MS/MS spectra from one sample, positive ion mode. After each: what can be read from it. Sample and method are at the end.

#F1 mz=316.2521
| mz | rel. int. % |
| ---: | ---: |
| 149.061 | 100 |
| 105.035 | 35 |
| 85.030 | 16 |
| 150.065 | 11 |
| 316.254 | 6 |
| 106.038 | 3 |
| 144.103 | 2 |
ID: Tentative composition C17H34NO4+. (p = 0.69). Elutes at 299 s.
Peak assignments: 85.030: C4H5O2+ | 105.035: C7H5O+ | 149.061: C9H9O2+

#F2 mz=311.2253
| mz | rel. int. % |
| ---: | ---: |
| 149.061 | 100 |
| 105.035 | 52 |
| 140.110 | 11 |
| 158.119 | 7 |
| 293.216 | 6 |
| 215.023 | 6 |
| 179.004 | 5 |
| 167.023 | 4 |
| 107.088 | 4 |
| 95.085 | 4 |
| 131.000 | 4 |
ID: Tentative composition C18H31O4+. A better scan would help confirm this. (p = 0.83). Elutes at 302 s.
Peak assignments: 95.085: C7H11+ | 105.035: C7H5O+ | 149.061: C9H9O2+

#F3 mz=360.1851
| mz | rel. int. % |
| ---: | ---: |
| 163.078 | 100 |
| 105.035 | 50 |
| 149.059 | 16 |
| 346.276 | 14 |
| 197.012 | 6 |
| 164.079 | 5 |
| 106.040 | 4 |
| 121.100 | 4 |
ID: Composition C20H26NO5+; not identified further. Much of the strong signal is not assigned to this ion. Elutes at 303 s.

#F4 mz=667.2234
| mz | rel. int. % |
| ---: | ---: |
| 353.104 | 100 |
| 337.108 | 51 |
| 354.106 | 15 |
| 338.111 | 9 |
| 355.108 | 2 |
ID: Candidate ion formulas, none certain: C31H39O16+ 0.56. The first would be C31H38O16 as [M+H]+. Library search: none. Elutes at 309 s.

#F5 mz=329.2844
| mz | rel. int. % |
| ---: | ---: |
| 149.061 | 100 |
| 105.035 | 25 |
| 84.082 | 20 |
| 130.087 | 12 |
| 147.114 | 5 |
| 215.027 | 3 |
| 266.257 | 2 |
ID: Tentative composition C18H37N2O3+. A better scan would help confirm this. (p = 0.66). Elutes at 313 s.
Chance of each structure for C18H36N2O3 [M+H]+: Lauroyl Lysine, CCCCCCCCCCCC(=O)NCCCCC(N)C(=O)O 0.06 | Lys-C12:0, CCCCCCCCCCCC(=O)NC(CCCCN)C(=O)O 0.05 | something else 0.89
Peak assignments: 84.082: C5H10N+ | 105.035: C7H5O+ | 130.087: C6H12NO2+ | 147.114: C6H15N2O2+ | 149.061: C9H9O2+

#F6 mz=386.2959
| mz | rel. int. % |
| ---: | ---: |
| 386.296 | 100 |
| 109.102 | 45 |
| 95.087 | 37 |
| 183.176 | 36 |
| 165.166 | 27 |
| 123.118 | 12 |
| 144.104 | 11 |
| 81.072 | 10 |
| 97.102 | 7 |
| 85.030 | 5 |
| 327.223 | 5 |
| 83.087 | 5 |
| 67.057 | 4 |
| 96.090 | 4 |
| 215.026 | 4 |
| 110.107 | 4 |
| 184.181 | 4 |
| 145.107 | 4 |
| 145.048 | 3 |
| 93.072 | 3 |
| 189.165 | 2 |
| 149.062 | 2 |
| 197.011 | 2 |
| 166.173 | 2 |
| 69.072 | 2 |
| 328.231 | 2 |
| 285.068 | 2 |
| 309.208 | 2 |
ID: Neutral losses: C3H9N to 327.223. Small ions: 123.118 C9H15+, 109.102 C8H13+, 97.102 C7H13+, 95.087 C7H11+, 83.087 C6H11+. No formula scored well. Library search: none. Elutes at 327 s.

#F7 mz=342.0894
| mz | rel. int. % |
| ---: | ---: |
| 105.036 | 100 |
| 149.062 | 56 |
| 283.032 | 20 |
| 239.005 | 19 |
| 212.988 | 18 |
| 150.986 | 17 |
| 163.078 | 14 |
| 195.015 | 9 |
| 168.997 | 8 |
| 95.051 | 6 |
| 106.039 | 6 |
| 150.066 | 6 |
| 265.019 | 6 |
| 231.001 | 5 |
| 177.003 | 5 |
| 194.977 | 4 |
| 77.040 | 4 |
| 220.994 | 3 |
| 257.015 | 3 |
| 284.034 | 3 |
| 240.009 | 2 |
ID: Small ions: 95.051 C6H7O+. Candidate ion formulas, none certain: C17H16N3O3S+ 0.20. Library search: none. Elutes at 361 s.

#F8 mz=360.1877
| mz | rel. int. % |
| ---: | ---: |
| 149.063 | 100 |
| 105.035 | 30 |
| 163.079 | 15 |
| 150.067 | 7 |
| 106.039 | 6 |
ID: Tentative composition C13H30NO10+. The call may need more than this one scan. Much of the strong signal is not assigned to this ion. Elutes at 363 s.

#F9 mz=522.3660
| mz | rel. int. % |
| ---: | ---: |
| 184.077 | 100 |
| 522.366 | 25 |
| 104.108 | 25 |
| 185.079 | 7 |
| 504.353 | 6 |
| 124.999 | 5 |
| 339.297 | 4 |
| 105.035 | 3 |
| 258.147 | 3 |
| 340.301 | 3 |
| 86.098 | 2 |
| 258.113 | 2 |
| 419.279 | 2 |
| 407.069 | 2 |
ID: Small ions: 104.108 C5H14NO+. No formula scored well. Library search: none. Elutes at 402 s.

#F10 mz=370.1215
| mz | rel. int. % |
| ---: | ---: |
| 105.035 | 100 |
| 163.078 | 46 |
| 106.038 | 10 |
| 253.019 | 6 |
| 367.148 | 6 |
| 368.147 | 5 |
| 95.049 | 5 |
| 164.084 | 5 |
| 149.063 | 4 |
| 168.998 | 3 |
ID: Candidate ion formulas, none certain: C19H20N3O3S+ 0.46. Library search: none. Elutes at 408 s.

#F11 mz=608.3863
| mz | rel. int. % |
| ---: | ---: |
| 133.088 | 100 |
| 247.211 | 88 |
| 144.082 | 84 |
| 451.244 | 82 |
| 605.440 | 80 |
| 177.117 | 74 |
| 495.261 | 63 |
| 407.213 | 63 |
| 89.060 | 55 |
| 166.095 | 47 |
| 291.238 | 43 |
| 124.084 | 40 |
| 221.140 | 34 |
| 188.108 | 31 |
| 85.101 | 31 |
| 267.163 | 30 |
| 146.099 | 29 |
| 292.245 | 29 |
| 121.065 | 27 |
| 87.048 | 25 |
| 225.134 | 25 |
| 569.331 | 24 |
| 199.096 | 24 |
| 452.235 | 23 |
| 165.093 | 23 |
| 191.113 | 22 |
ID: Tentative composition C26H58NO14+. Class: Organooxygen compounds. A better scan would help confirm this. (p = 0.76). Elutes at 414 s.
Peak assignments: 85.101: C6H13+ | 89.060: C4H9O2+ | 121.065: C8H9O+ | 165.093: C10H13O2+ | 188.108: C12H14NO+ | 199.096: C10H15O4+ | 221.140: C10H21O5+ | 225.134: C9H21O6+ | 292.245: C15H34NO4+

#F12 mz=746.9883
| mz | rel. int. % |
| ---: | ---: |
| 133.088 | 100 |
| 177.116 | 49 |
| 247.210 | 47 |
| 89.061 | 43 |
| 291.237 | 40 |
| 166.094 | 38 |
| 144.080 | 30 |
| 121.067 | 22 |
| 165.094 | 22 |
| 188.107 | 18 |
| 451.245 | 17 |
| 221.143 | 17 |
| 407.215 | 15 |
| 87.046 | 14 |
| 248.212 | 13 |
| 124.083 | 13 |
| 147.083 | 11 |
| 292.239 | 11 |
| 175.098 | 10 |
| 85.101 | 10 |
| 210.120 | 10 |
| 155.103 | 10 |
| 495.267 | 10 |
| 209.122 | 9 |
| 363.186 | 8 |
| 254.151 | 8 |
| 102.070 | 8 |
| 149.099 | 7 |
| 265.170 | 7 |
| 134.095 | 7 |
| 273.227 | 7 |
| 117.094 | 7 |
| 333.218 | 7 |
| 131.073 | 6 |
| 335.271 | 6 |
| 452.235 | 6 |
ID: Small ions: 89.061 C4H9O2+, 87.046 C4H7O2+, 85.101 C6H13+. No formula scored well. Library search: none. Elutes at 417 s.

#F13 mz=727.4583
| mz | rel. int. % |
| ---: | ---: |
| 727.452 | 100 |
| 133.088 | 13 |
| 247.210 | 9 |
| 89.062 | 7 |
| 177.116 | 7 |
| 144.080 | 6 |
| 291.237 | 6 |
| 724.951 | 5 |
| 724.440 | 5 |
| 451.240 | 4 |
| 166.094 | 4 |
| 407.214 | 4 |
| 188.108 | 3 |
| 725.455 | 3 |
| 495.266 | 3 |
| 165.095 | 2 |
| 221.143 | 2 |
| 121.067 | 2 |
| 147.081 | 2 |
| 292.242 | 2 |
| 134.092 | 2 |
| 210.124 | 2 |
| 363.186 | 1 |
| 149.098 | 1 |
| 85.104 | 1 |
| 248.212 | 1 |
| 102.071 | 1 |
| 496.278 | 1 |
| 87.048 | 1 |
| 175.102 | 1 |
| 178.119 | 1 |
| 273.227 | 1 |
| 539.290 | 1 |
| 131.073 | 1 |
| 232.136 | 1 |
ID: Tentative composition C37H68NaO12+. This ion alone may not settle the call. Elutes at 417 s.

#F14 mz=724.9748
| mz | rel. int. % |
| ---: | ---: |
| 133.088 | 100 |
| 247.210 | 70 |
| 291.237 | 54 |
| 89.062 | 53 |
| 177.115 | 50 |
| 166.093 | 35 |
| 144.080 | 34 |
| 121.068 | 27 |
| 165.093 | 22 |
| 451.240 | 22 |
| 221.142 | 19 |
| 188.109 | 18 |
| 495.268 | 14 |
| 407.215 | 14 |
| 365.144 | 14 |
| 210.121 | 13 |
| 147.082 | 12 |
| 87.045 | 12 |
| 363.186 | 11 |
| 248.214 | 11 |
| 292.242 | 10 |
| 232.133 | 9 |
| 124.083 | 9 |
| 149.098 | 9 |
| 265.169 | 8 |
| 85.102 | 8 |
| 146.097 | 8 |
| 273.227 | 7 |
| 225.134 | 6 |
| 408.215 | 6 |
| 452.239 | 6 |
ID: Small ions: 87.045 C4H7O2+, 85.102 C6H13+. No formula scored well. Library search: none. Elutes at 417 s.

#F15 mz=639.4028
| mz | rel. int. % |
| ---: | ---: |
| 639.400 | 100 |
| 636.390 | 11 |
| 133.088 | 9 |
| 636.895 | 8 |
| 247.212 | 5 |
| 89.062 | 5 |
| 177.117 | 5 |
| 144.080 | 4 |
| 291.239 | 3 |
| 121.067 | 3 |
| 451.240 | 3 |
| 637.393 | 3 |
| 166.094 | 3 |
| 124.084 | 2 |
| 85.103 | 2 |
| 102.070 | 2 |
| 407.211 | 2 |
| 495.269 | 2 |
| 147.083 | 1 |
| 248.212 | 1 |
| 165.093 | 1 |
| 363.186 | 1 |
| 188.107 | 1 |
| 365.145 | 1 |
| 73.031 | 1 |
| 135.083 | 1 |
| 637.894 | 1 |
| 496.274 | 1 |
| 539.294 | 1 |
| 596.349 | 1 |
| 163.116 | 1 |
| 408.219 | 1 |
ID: Tentative composition C33H60NaO10+. A better scan would help confirm this. Elutes at 420 s.

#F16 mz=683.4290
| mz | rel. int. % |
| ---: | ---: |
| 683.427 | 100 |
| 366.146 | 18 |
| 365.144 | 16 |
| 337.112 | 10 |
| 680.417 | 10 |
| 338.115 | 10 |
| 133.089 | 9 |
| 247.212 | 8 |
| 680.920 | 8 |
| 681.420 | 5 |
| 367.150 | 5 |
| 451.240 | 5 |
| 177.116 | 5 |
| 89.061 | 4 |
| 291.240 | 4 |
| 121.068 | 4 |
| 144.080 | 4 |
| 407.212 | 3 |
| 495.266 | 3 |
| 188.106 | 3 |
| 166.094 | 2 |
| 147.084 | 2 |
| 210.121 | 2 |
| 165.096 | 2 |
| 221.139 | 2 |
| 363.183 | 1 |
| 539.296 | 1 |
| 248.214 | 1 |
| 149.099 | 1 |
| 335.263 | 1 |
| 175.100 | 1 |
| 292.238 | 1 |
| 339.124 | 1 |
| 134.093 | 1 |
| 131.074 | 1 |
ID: Tentative composition C35H64NaO11+. A better scan would help confirm this. Elutes at 420 s.

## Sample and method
Organism or sample type: Homo sapiens
MS platform: maXis
Preparation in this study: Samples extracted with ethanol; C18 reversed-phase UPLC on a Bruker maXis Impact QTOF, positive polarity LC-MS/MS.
Run details: clinical group: healthy late preterm infant; material: feces; method: C18 RP-UPLC maXis Impact positive mode
